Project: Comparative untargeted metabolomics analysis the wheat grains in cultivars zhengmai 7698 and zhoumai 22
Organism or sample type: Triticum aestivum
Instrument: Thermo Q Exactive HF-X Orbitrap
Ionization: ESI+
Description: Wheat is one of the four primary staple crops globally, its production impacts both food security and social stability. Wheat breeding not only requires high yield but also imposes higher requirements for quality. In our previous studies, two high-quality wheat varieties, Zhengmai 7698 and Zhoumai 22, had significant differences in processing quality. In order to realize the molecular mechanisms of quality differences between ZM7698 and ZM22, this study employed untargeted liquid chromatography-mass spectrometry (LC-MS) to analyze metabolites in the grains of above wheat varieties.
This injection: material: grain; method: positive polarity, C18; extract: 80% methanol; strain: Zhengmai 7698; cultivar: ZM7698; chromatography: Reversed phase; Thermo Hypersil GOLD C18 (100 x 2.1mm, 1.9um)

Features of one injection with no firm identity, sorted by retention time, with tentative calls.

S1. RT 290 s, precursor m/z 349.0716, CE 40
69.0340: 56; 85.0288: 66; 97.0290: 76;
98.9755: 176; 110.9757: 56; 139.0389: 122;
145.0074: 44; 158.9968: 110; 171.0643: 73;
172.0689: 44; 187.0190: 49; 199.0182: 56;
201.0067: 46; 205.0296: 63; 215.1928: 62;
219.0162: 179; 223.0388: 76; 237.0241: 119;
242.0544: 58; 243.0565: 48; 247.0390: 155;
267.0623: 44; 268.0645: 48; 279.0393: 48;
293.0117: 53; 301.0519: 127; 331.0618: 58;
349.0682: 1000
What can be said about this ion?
Reads as calcium adduct ion (CaC17H18O4Na+). The spectrum may be mixed.

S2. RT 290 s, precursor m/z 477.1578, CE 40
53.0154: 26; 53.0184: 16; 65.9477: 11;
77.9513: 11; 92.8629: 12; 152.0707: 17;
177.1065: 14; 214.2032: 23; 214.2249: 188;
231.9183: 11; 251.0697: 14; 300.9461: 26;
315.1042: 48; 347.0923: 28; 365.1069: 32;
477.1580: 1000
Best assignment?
Best ion formula, uncertain: C18H30NaO13+.

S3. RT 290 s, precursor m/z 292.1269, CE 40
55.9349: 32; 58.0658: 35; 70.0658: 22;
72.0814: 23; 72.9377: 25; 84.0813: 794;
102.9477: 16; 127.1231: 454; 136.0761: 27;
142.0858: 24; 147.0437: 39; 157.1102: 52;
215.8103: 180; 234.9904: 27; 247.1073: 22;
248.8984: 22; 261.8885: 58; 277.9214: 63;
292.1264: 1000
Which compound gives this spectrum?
Small ions: 127.1231 C7H15N2+, 84.0813 C5H10N+. Tentative formulas, best first: C12H19N3NaO4+ (55% of fragment height). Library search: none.

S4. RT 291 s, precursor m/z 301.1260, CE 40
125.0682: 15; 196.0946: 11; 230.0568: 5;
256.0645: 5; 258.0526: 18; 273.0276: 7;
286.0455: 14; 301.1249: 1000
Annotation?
Best ion formula, uncertain: C12H22NaO7+. Possibly formed in the source.

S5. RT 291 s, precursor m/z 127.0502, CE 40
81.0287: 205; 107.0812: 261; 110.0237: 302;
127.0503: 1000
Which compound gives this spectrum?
C5H7N2O2+; most likely C5H6N2O2 as [M+H]+. No structure assigned. The spectrum may be mixed.

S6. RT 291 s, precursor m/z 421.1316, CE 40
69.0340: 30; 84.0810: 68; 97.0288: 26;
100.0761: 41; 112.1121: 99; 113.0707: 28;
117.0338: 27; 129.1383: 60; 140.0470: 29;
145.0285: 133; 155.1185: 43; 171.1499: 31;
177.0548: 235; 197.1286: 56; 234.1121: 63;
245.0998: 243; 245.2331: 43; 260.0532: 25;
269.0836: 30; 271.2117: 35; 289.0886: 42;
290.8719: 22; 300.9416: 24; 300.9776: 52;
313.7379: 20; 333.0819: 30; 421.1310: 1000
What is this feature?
Precursor loses C6H8O6 to 245.0998. Small ions: 171.1499 C9H19N2O+, 155.1185 C8H15N2O+, 129.1383 C7H17N2+, 113.0707 C5H9N2O+, 112.1121 C7H14N+, 100.0761 C5H10NO+, 97.0288 C5H5O2+, 84.0810 C5H10N+, 69.0340 C4H5O+. Tentative formulas, best first: C13H21N6O10+ (87% of fragment height). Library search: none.

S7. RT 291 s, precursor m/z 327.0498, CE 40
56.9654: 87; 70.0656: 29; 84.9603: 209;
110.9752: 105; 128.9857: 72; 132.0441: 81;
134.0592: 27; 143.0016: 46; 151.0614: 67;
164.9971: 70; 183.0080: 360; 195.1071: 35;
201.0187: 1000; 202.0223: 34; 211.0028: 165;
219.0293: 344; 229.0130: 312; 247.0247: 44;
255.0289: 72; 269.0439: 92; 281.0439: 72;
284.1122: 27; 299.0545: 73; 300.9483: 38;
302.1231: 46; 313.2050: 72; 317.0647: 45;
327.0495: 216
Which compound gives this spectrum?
Likely metal adduct ion.

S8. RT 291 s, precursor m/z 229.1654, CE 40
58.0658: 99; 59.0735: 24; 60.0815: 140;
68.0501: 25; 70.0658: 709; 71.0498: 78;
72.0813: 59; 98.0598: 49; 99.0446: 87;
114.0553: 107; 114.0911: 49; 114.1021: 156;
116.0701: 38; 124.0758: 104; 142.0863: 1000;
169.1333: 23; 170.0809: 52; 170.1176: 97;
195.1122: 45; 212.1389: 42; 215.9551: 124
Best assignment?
Tentative formulas, best first: C10H21N4O2+ (92% of fragment height). Top candidate: [M+H]+ of C10H20N4O2. If C10H21N4O2+: fragment formulas: 212.1389 C10H18N3O2+, 170.1176 C9H16NO2+, 142.0863 C7H12NO2+, 124.0758 C7H10NO+, 114.1021 C5H12N3+, 114.0911 C6H12NO+, 114.0553 C5H8NO2+, 99.0446 C5H7O2+, 98.0598 C5H8NO+, 72.0813 C4H10N+, 71.0498 C4H7O+, 70.0658 C4H8N+, 60.0815 C3H10N+, 58.0658 C3H8N+. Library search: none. The spectrum may be mixed.

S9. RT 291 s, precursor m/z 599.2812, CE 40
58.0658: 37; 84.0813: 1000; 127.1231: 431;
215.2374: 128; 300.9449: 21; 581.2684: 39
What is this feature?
Small ions: 127.1231 C7H15N2+, 84.0813 C5H10N+. No confident formula. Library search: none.

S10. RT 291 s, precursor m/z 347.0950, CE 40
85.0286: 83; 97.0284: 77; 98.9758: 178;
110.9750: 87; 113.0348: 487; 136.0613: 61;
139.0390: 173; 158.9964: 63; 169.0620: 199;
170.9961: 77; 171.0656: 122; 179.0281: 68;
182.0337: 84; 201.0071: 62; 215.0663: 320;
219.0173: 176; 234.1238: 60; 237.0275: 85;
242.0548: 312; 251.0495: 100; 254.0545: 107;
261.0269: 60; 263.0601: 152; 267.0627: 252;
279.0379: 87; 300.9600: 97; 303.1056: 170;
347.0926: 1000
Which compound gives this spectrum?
Precursor loses CO2 to 303.1056. Small ions: 113.0348 C4H5N2O2+, 85.0286 C4H5O2+. No confident formula. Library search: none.

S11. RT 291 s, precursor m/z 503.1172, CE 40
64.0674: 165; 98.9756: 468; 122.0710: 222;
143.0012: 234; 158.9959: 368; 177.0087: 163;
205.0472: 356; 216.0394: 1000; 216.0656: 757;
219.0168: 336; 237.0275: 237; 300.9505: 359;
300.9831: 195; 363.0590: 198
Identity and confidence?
Best ion formula, uncertain: C19H28KO13+. This ion alone may not settle the call.

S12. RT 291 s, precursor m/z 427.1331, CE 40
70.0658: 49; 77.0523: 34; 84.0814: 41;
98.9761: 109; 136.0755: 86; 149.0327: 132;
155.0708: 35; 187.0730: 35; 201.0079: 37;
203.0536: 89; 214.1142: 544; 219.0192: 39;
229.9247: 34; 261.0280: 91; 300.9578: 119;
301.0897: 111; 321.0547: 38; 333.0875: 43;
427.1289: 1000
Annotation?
Small ions: 155.0708 C8H11O3+, 84.0814 C5H10N+, 70.0658 C4H8N+. No confident formula. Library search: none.

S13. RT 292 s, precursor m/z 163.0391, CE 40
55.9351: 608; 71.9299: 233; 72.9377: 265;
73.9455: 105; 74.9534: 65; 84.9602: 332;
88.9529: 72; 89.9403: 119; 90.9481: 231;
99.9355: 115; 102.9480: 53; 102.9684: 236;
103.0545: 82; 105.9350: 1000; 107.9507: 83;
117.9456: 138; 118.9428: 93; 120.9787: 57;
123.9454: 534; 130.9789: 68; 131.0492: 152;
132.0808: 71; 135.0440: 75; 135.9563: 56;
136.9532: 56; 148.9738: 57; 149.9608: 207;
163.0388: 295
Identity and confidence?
Likely inorganic or metal-containing ion. This scan alone may not settle the call. The spectrum may be mixed.

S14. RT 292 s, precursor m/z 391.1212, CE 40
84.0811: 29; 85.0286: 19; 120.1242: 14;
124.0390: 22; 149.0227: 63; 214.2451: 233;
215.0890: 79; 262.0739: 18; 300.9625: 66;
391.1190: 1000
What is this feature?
Precursor loses C6H8O6 to 215.0890. Small ions: 85.0286 C4H5O2+, 84.0811 C5H10N+. No confident formula. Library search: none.

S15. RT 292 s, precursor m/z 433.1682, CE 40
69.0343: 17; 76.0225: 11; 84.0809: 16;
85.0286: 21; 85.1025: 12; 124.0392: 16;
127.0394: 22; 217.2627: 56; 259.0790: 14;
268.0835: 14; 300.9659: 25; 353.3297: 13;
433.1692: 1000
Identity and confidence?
Small ions: 127.0394 C6H7O3+, 85.0286 C4H5O2+, 84.0809 C5H10N+, 69.0343 C4H5O+. No confident formula. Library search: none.

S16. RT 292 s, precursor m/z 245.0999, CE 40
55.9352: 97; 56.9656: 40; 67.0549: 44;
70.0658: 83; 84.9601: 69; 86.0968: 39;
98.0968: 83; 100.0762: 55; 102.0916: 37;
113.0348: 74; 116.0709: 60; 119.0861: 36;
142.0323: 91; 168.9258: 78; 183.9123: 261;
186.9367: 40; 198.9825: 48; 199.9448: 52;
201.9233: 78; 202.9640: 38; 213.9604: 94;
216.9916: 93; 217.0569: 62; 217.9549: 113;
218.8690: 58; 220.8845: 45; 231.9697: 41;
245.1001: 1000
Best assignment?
Small ions: 119.0861 C9H11+, 116.0709 C5H10NO2+, 113.0348 C4H5N2O2+, 102.0916 C5H12NO+, 100.0762 C5H10NO+, 98.0968 C6H12N+, 86.0968 C5H12N+, 70.0658 C4H8N+, 67.0549 C5H7+. No confident formula. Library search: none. The spectrum may be mixed.

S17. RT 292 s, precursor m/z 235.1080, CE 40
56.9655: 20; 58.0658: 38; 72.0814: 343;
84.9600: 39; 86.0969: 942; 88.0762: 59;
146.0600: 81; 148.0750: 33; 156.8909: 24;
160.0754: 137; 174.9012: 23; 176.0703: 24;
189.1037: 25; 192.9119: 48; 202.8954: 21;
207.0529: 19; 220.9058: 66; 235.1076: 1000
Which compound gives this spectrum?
The ion is C12H15N2O3+. This scan alone may not settle the call. The spectrum may be mixed.

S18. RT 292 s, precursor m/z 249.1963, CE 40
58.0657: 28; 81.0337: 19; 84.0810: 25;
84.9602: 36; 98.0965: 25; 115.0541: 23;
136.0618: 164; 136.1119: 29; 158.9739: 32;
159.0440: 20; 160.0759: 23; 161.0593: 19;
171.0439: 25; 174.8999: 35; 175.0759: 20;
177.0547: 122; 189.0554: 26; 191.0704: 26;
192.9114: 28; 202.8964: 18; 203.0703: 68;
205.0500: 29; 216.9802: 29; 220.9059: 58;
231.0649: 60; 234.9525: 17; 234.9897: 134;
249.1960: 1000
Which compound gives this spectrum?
Small ions: 136.1119 C9H14N+, 98.0965 C6H12N+, 84.0810 C5H10N+, 81.0337 C5H5O+, 58.0657 C3H8N+. No confident formula. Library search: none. The spectrum may be mixed.

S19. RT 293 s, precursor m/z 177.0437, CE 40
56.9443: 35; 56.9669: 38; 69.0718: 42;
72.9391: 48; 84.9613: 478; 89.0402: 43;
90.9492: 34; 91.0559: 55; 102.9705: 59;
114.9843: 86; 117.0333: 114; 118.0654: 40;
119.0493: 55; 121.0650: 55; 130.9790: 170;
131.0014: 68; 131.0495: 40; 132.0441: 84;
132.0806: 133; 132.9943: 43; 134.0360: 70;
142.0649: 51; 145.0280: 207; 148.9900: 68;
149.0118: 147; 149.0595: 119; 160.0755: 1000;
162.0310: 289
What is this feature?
Reads as calcium adduct ion (CaC6H12NONa+). The spectrum may be mixed.
